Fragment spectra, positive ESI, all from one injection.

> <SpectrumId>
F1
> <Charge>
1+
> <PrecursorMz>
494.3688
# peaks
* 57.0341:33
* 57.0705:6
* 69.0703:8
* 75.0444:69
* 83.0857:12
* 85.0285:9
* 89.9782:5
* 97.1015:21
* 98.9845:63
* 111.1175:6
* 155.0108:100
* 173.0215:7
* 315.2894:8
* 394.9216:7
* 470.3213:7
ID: Fragments with one fitting formula: 111.1175 C8H15+, 97.1015 C7H13+, 85.0285 C4H5O2+, 83.0857 C6H11+, 75.0444 C3H7O2+, 69.0703 C5H9+, 57.0705 C4H9+, 57.0341 C3H5O+. Observed at 6.9 min.

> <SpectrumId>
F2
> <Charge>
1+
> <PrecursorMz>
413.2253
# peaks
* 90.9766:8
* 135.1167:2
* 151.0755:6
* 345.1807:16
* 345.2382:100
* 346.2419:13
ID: No confident match or formula. Observed at 7.0 min.

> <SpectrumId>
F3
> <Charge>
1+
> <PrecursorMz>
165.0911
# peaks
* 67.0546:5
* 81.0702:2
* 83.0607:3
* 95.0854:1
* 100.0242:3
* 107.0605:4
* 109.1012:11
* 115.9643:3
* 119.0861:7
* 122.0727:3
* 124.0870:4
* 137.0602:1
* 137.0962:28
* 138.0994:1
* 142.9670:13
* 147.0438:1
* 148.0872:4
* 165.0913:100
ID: C10H13O2+; most likely C10H12O2 as [M+H]+. No structure assigned. Observed at 7.1 min.
Chance of each structure for C10H12O2 [M+H]+: Duroquinone, CC1=C(C)C(=O)C(C)=C(C)C1=O, p=37%; CC1=C2CCC(C)C=C2OC1=O, p=4%; something else, p=59%
Peak formulas, by exact mass: 165.0913 precursor; 137.0962 C9H13O+ (loss of CO); 137.0602 C8H9O2+ (loss of C2H4); 119.0861 C9H11+ (loss of CH2O2); 109.1012 C8H13+ (loss of C2O2); 95.0854 C7H11+ (loss of C3H2O2); 81.0702 C6H9+ (loss of C4H4O2); 67.0546 C5H7+ (loss of C5H6O2)

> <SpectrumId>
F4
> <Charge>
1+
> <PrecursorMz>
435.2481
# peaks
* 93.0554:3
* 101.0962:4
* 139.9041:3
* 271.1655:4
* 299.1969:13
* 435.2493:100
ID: Fragments with one fitting formula: 101.0962 C6H13O+, 93.0554 C3H9O3+. Candidate ion formulas, none certain: C23H35N2O6+, score 0.18. Observed at 7.1 min.

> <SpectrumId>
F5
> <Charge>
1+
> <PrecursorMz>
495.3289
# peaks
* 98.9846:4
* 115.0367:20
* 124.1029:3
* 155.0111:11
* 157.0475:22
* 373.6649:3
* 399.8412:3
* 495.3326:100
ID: Candidate ion formulas, none certain: C26H48NaO7+, score 0.21. Observed at 7.1 min.

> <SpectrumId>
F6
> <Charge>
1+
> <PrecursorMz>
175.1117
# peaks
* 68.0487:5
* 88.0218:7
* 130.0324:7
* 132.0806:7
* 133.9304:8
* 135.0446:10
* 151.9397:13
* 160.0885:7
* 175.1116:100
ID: Tentative composition C12H15O+. This ion alone may not settle the call. Observed at 7.4 min.

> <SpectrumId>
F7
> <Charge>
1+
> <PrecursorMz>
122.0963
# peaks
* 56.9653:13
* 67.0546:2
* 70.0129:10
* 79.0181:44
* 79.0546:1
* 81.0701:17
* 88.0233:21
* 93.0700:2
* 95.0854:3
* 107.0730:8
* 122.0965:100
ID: The ion is C8H12N+. Observed at 7.5 min.

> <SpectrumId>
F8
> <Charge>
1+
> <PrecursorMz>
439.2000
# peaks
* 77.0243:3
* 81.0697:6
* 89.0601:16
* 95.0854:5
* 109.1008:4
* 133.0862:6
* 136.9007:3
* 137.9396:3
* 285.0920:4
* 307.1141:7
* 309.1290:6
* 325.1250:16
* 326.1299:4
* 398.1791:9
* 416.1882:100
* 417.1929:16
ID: Fragments with one fitting formula: 133.0862 C6H13O3+, 89.0601 C4H9O2+, 81.0697 C6H9+. Observed at 7.5 min.

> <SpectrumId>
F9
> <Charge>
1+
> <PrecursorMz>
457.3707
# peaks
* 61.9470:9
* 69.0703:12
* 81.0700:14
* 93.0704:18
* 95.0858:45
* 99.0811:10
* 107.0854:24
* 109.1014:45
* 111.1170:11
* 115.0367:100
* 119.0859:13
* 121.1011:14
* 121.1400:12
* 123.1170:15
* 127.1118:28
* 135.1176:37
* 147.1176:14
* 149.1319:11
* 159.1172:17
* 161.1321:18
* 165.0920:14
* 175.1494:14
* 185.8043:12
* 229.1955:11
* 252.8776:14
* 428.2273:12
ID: Fragments with one fitting formula: 165.0920 C10H13O2+, 161.1321 C12H17+, 159.1172 C12H15+, 149.1319 C11H17+, 147.1176 C11H15+, 135.1176 C10H15+, 127.1118 C8H15O+, 123.1170 C9H15+, 121.1011 C9H13+, 119.0859 C9H11+, 111.1170 C8H15+, 109.1014 C8H13+, 107.0854 C8H11+, 99.0811 C6H11O+, 95.0858 C7H11+, 93.0704 C7H9+, 81.0700 C6H9+, 69.0703 C5H9+. Observed at 7.5 min.

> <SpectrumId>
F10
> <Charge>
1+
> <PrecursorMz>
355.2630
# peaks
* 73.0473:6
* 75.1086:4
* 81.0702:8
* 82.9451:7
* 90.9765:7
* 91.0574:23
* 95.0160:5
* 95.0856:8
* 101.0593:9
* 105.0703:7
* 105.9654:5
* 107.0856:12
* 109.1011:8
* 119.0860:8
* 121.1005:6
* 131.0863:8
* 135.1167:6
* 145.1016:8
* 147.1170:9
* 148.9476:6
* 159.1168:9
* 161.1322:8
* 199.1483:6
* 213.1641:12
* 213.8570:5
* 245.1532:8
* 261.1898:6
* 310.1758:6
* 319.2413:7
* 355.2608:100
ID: Losses from the precursor: 2 H2O to 319.2413. Fragments with one fitting formula: 161.1322 C12H17+, 159.1168 C12H15+, 147.1170 C11H15+, 145.1016 C11H13+, 135.1167 C10H15+, 131.0863 C10H11+, 119.0860 C9H11+, 109.1011 C8H13+, 107.0856 C8H11+, 105.0703 C8H9+, 95.0856 C7H11+, 81.0702 C6H9+. Observed at 7.5 min.

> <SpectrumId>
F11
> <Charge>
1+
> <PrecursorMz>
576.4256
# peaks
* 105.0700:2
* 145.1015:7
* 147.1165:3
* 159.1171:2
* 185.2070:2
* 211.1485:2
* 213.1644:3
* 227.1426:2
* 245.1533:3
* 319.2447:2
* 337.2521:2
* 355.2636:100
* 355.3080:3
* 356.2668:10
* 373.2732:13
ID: Tentative composition C34H58NO6+. Observed at 7.6 min.
Peak formulas, by exact mass: 373.2732 C24H37O3+; 355.2636 C24H35O2+; 145.1015 C11H13+

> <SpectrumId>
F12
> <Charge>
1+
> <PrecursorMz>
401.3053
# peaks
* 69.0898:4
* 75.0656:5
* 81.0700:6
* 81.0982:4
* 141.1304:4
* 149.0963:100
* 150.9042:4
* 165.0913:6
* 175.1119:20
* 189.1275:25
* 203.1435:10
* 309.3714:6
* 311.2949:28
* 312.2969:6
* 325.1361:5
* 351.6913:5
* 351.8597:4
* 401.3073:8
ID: C26H41O3+; most likely C26H40O3 as [M+H]+. No structure assigned. Observed at 7.7 min.
Peak formulas, by exact mass: 401.3073 precursor; 203.1435 C14H19O+; 189.1275 C13H17O+; 175.1119 C12H15O+; 165.0913 C10H13O2+; 149.0963 C10H13O+; 81.0700 C6H9+

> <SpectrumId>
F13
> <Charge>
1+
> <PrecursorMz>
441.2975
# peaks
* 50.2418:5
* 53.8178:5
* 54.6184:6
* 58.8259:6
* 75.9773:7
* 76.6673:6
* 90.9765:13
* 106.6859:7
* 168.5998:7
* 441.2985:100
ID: Tentative composition C26H42NaO4+. This scan alone may not settle the call. Observed at 9.3 min.

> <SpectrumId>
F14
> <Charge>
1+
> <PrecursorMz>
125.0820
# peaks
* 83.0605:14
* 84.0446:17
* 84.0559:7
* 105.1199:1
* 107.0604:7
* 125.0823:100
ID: The ion is C5H9N4+. Observed at 11.7 min.

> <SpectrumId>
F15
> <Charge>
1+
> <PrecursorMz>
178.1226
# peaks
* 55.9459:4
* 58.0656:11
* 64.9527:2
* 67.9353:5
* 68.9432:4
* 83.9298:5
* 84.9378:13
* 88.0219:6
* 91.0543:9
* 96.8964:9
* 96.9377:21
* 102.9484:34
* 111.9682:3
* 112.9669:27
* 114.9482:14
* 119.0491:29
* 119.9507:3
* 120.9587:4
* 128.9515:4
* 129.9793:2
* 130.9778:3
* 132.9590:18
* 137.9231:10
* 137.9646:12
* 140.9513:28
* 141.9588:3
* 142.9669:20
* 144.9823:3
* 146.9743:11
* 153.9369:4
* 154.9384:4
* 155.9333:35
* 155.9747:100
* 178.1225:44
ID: Tentative composition C11H16NO+. This scan alone may not settle the call. Some main peaks are unassigned, so the spectrum may be mixed. Observed at 11.9 min.

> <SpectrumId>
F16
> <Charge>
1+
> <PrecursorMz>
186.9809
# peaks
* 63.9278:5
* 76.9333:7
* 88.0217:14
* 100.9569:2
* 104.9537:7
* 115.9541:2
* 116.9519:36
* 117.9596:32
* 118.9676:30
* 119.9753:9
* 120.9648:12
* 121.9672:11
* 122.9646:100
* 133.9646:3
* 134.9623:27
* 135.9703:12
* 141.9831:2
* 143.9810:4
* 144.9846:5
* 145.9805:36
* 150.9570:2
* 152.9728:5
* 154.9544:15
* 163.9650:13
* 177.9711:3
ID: Likely inorganic or metal-containing ion. Observed at 11.9 min.

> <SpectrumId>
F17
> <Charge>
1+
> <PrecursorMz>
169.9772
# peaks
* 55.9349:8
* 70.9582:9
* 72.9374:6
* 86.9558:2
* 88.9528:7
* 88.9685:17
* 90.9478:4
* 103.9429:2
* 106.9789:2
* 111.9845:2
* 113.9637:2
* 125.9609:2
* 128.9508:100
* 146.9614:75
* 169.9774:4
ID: Likely inorganic or metal-containing ion. Observed at 12.1 min.

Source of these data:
Sample origin: Rattus norvegicus
Acquired on: Q Exactive
Preparation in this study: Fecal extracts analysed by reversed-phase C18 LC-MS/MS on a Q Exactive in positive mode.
Sample metadata: material: feces; treatment: prebiotic diet; setting: normal light-dark cycle
Study: ONR Primary - Rat - fecal
Tags: ONR, Stool, metabolomics, sleep, GNPS
